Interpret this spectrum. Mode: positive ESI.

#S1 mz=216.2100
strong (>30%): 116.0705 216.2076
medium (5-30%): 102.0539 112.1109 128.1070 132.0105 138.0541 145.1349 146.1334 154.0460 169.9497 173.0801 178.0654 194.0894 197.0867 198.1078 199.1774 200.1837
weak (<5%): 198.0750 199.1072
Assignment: Formula: undetermined. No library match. Eluted at 45 s.

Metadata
Species: Homo sapiens
Mass spectrometer: maXis
Preparation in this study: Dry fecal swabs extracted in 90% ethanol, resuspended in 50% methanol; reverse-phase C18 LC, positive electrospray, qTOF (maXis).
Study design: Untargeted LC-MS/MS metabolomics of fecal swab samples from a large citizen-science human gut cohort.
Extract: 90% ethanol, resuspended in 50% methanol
Material: feces
Clinical group: unhealthy (not otherwise specified)
Study: AmericanGut3K dataset
